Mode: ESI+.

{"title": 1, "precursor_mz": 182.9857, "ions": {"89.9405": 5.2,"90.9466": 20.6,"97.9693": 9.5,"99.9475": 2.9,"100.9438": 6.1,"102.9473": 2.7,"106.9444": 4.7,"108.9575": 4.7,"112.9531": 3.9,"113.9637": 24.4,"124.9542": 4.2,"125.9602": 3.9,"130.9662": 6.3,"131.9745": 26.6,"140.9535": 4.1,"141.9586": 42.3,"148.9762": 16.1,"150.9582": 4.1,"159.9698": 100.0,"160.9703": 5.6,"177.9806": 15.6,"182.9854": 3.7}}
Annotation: Reads as inorganic or metal-containing ion. Estimated probability 0.80. RT 10.1 min.

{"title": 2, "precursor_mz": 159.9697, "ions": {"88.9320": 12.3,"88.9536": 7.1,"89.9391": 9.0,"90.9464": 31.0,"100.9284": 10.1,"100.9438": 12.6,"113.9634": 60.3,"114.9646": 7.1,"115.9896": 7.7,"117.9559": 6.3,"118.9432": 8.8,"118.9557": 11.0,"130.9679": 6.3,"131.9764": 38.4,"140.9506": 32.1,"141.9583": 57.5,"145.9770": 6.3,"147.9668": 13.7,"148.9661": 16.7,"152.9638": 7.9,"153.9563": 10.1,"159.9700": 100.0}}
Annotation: Best ion formula, uncertain: C4H2NO4S+. RT 10.1 min.

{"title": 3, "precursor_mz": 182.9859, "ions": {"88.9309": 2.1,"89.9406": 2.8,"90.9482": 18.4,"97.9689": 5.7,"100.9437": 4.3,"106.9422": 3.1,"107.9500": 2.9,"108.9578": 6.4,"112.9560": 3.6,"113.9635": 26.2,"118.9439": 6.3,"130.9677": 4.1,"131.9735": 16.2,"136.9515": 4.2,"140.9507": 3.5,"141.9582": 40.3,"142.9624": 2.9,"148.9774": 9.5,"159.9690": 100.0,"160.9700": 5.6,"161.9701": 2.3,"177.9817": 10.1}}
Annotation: Reads as inorganic or metal-containing ion. Estimated probability 0.80. RT 10.1 min.

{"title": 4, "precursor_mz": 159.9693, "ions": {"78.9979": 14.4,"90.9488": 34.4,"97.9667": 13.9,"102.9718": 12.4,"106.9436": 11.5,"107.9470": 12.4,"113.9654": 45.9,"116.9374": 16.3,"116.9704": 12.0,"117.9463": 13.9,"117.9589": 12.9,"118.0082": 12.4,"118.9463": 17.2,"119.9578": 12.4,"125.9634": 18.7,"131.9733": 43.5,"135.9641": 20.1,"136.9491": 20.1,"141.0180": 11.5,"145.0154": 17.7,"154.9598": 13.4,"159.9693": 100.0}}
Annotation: Best ion formula, uncertain: C4H2NO4S+. This scan alone may not settle the call. RT 10.1 min.

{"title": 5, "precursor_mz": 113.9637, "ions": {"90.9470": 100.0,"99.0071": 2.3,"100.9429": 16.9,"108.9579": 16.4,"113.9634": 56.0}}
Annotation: Reads as inorganic or metal-containing ion. Estimated probability 0.80. RT 10.1 min.

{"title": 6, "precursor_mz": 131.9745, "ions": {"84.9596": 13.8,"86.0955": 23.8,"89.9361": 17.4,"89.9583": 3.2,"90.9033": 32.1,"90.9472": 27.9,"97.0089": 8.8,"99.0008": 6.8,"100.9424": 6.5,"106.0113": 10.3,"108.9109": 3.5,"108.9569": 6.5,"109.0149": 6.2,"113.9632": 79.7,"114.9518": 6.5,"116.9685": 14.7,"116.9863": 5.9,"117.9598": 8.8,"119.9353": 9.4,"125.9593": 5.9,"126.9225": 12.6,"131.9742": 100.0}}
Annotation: Reads as inorganic or metal-containing ion. Estimated probability 0.80. RT 10.1 min.

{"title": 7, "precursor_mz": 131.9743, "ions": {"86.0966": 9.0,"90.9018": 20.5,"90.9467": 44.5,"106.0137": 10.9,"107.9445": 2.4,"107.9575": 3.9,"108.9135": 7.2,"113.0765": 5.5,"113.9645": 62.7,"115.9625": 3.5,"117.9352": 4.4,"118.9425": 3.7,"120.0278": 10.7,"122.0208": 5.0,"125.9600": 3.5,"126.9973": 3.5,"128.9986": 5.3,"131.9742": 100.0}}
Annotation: Reads as inorganic or metal-containing ion. Estimated probability 0.80. RT 10.1 min.

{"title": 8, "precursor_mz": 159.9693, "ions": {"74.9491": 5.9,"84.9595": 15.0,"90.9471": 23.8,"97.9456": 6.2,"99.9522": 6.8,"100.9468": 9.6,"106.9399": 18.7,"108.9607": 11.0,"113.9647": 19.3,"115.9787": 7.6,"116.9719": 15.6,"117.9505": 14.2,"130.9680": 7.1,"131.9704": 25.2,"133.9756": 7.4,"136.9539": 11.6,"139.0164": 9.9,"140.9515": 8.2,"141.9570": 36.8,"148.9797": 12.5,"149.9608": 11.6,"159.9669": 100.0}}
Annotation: Mass differences fit CO2 to 115.9787, CH2O2 to 113.9647. RT 10.1 min.

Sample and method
Species named by the depositors: Homo sapiens
Acquired on: maXis
Preparation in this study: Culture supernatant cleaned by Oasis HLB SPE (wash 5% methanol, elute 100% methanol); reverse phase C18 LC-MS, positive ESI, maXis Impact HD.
Sample metadata: medium: reinforced clostridial medium; extract: SPE, 100% methanol elution; material: culture supernatant; setting: anaerobic; strain: Bacteroides eggerthii 1 2 48FAA; method: C18 reverse phase, positive ESI, maXis Impact HD
Dataset: HMP cultures full set
Keywords: bacteria, cultures, gut
Repository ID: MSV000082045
